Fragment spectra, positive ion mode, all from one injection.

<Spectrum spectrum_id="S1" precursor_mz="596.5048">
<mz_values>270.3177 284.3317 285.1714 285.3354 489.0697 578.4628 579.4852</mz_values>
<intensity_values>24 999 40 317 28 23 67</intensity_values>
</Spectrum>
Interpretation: Tentative composition C32H70NO8+. Class: Organooxygen compounds. tR 4.4 min.
Peak assignments: m/z 579.4852 C32H67O8+ loss of NH3 | m/z 284.3317 C19H42N+

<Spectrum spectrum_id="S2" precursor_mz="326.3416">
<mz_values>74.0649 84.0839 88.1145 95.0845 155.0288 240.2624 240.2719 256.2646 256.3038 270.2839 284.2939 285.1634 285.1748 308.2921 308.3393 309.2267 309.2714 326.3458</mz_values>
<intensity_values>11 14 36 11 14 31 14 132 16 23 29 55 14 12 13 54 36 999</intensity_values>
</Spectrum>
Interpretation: Mass differences fit C3H6 to 284.2939. No confident formula. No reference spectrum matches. tR 4.0 min.

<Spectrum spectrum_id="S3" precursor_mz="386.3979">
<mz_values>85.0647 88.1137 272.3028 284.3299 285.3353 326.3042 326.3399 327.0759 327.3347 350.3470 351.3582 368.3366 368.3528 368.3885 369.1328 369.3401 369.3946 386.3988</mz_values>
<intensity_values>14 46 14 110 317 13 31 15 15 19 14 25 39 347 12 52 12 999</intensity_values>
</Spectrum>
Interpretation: Likely formula C24H51NO2 ([M+H]+, ion C24H52NO2+). This scan alone may not settle the call. tR 4.0 min.
Peak assignments: m/z 386.3988 C24H52NO2+ precursor | m/z 368.3885 C24H50NO+ loss of H2O | m/z 284.3299 C19H42N+

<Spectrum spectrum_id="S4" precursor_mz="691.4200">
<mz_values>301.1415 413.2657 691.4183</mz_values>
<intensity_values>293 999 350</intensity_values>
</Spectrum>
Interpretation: Likely formula C40H60O8 ([M+Na]+, ion C40H60NaO8+). tR 4.4 min.
Peak assignments: m/z 691.4183 C40H60NaO8+ precursor | m/z 413.2657 C24H38NaO4+ | m/z 301.1415 C16H22NaO4+

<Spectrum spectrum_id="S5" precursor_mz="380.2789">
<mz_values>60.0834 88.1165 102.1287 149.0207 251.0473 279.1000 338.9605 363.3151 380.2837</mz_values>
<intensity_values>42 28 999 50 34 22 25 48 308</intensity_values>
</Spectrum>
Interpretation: Fragments with one fitting formula: 102.1287 C6H16N+. Candidate ion formulas, none certain: C22H38NO4+ (38% of fragment height). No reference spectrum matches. tR 3.9 min.

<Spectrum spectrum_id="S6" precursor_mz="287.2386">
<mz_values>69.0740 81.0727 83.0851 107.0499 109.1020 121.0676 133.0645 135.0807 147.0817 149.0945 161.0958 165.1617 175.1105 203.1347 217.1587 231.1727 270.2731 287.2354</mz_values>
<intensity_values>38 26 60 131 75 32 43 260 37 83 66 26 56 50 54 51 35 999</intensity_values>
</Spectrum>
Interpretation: Fragments with one fitting formula: 135.0807 C9H11O+, 109.1020 C8H13+, 107.0499 C7H7O+, 83.0851 C6H11+. No confident formula. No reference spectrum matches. tR 4.5 min.

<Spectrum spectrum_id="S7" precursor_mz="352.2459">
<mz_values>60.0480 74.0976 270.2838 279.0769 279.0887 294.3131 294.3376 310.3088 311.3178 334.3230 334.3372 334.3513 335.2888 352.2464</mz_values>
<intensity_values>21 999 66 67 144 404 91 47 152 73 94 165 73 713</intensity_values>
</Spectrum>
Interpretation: Composition C20H34NO4+; not identified further. This scan alone may not settle the call. tR 3.9 min.

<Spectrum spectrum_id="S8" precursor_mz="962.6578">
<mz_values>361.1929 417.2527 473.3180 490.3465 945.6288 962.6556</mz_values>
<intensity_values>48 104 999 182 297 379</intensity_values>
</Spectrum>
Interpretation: Tentative composition C58H94NO6P2+. Another ion of the same compound would help confirm this. tR 4.7 min.
Peak assignments: m/z 962.6556 C58H94NO6P2+ precursor | m/z 945.6288 C58H91O6P2+ loss of NH3 | m/z 417.2527 C18H43O6P2+ | m/z 361.1929 C21H30O3P+

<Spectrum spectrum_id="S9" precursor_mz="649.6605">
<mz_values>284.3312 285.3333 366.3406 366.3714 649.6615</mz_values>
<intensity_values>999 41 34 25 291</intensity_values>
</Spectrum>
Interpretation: Candidate ion formulas, none certain: C42H85N2O2+ (63% of fragment height). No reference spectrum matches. tR 4.1 min.

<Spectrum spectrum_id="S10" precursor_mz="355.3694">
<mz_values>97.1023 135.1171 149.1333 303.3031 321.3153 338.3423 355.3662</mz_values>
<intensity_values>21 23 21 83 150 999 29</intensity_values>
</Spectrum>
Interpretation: Tentative composition C22H47N2O+. tR 4.6 min.
Peak assignments: m/z 355.3662 C22H47N2O+ precursor | m/z 338.3423 C22H44NO+ loss of NH3

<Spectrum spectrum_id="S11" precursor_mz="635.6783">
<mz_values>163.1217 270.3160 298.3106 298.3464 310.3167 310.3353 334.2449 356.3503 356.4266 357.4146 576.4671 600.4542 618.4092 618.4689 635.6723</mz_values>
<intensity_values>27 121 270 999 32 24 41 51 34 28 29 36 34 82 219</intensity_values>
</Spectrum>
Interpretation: Candidate ion formulas, none certain: C42H87N2O+ (48% of fragment height). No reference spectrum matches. tR 4.6 min.

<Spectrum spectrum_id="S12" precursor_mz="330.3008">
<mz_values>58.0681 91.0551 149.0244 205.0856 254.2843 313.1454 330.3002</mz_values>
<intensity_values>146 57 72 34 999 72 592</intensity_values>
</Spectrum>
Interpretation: Tentative composition C19H40NO3+. tR 4.5 min.
Peak assignments: m/z 330.3002 C19H40NO3+ precursor | m/z 254.2843 C17H36N+ loss of C2H4O3 | m/z 91.0551 C7H7+

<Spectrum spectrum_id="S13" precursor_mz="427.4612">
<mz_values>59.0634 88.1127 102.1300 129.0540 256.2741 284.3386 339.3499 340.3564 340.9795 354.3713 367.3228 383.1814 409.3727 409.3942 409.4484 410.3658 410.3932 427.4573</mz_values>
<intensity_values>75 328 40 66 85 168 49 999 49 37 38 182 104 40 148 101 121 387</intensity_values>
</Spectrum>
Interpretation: Fragments with one fitting formula: 88.1127 C5H14N+. Candidate ion formulas, none certain: C27H59N2O+ (31% of fragment height). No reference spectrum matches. tR 4.3 min.

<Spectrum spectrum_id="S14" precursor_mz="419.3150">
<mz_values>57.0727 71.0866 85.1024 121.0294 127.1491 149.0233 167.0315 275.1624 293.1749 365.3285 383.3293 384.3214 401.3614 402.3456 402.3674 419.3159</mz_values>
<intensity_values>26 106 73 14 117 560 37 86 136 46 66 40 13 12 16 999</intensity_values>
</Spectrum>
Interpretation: Likely formula C26H42O4 ([M+H]+, ion C26H43O4+). This scan alone may not settle the call. tR 3.9 min.
Peak assignments: m/z 419.3159 C26H43O4+ precursor | m/z 293.1749 C17H25O4+ | m/z 149.0233 C8H5O3+ | m/z 127.1491 C9H19+

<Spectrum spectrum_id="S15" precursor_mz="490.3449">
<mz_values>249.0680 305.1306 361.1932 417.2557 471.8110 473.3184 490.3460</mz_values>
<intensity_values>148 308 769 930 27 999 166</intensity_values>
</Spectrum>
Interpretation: Tentative composition C29H49NO3P+. Class: Benzene and substituted derivatives. tR 4.6 min.
Structure candidates for C29H45O3P [M+NH4]+, most likely first: bis(2,4-ditert-butylphenyl) methyl phosphite, COP(Oc1ccc(C(C)(C)C)cc1C(C)(C)C)Oc1ccc(C(C)(C)C)cc1C(C)(C)C: 30% | CC(C)(C)c1ccc(OP(C)(=O)Oc2ccc(C(C)(C)C)cc2C(C)(C)C)c(C(C)(C)C)c1: 11% | none of these: 59%
Peak assignments: m/z 490.3460 C29H49NO3P+ precursor | m/z 473.3184 C29H46O3P+ loss of NH3 | m/z 417.2557 C25H38O3P+ loss of C4H11N | m/z 361.1932 C21H30O3P+ | m/z 305.1306 C17H22O3P+ | m/z 249.0680 C13H14O3P+

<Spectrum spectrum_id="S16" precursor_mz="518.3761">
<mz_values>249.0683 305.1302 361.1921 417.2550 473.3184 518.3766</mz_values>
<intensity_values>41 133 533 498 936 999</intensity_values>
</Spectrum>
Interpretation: Mass differences fit C2H7N to 473.3184. Candidate ion formulas, none certain: C31H53NO3P+ (94% of fragment height). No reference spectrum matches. tR 4.6 min.

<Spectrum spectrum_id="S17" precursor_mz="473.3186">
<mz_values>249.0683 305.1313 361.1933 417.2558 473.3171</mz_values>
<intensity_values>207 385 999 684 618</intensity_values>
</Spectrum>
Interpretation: Tentative composition C29H46O3P+. Class: Benzene and substituted derivatives. tR 4.6 min.
Structure candidates for C29H45O3P [M+H]+, most likely first: CC(C)(C)c1ccc(OP(C)(=O)Oc2ccc(C(C)(C)C)cc2C(C)(C)C)c(C(C)(C)C)c1: 30% | bis(2,4-ditert-butylphenyl) methyl phosphite, COP(Oc1ccc(C(C)(C)C)cc1C(C)(C)C)Oc1ccc(C(C)(C)C)cc1C(C)(C)C: 11% | Cc1cc(C(C)(C)C)c(OP(O)Oc2ccc(C(C)(C)C)cc2C(C)(C)C)c(C(C)(C)C)c1: 4% | Cc1cc(C(C)(C)C)cc(C(C)(C)C)c1OP(O)Oc1ccc(C(C)(C)C)cc1C(C)(C)C: 3% | none of these: 52%
Peak assignments: m/z 473.3171 C29H46O3P+ precursor | m/z 417.2558 C25H38O3P+ loss of C4H8 | m/z 361.1933 C21H30O3P+ | m/z 305.1313 C17H22O3P+ | m/z 249.0683 C13H14O3P+

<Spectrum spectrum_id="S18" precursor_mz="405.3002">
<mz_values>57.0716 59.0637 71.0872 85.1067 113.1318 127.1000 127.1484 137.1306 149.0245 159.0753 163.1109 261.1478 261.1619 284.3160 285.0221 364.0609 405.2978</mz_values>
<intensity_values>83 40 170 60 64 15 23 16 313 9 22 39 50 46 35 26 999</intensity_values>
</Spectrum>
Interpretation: Composition C25H41O4+; not identified further. This scan alone may not settle the call. tR 4.3 min.

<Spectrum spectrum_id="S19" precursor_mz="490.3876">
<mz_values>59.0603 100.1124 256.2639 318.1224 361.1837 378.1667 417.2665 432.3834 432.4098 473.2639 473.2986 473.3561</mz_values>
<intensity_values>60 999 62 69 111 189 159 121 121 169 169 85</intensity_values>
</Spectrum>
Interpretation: Tentative composition C30H52NO4+. tR 4.3 min.
Peak assignments: m/z 432.3834 C28H50NO2+ loss of C2H2O2 | m/z 256.2639 C16H34NO+ | m/z 100.1124 C6H14N+

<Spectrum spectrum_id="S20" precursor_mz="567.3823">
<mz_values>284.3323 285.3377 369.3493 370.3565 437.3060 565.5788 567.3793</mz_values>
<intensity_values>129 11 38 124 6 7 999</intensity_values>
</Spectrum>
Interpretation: Tentative composition C29H56N2NaO5S+. Another ion of the same compound would help confirm this. tR 4.1 min.
Peak assignments: m/z 567.3793 C29H56N2NaO5S+ precursor | m/z 284.3323 C19H42N+

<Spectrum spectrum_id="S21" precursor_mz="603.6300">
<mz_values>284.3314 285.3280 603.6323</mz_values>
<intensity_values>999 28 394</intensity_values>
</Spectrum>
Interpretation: Candidate ion formulas, none certain: C39H79N4+ (86% of fragment height). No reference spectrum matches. tR 4.1 min.

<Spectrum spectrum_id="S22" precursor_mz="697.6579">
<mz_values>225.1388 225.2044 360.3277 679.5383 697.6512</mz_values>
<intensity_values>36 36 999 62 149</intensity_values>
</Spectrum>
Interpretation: Tentative composition C44H86N2NaO2+. Another ion of the same compound would help confirm this. tR 4.6 min.
Peak assignments: m/z 697.6512 C44H86N2NaO2+ precursor | m/z 360.3277 C24H42NO+

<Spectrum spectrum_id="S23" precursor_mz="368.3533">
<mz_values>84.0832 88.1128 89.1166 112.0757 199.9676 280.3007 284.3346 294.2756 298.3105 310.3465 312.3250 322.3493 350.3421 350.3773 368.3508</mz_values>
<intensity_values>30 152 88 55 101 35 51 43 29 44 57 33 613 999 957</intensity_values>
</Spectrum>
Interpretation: Likely formula C23H45NO2 ([M+H]+, ion C23H46NO2+). tR 4.4 min.

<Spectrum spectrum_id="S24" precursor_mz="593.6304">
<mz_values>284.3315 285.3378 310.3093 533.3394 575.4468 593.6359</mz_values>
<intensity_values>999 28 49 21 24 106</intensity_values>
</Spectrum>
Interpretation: Tentative composition C39H81N2O+. This scan alone may not settle the call. tR 4.1 min.
Peak assignments: m/z 593.6359 C39H81N2O+ precursor | m/z 310.3093 C20H40NO+ | m/z 284.3315 C19H42N+

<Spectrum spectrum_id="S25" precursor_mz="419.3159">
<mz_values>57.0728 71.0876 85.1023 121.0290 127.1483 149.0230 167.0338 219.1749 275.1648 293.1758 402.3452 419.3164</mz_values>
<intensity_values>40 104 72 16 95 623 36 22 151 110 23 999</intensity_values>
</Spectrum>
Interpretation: Likely Diisononyl phthalate, CC(C)CCCCCCOC(=O)c1ccccc1C(=O)OCCCCCCC(C)C or a close isomer (C26H42O4, [M+H]+). Class: Benzene and substituted derivatives. tR 4.3 min.
Structure candidates for C26H42O4 [M+H]+, most likely first: Diisononyl phthalate, CC(C)CCCCCCOC(=O)c1ccccc1C(=O)OCCCCCCC(C)C: 76% | Bis(3,5,5-trimethylhexyl) phthalate, CC(CCOC(=O)c1ccccc1C(=O)OCCC(C)CC(C)(C)C)CC(C)(C)C: 8% | none of these: 16%
Peak assignments: m/z 419.3164 C26H43O4+ precursor | m/z 293.1758 C17H25O4+ | m/z 275.1648 C17H23O3+ | m/z 167.0338 C8H7O4+ | m/z 149.0230 C8H5O3+ | m/z 127.1483 C9H19+

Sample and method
Species: Mus musculus
Study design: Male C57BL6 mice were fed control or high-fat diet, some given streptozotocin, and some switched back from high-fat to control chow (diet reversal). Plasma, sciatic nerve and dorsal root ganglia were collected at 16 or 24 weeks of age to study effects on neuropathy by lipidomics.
Material: dorsal root ganglia
Strain: C57BL/6
Treatment: control diet
Time: 16 weeks of age
Dataset: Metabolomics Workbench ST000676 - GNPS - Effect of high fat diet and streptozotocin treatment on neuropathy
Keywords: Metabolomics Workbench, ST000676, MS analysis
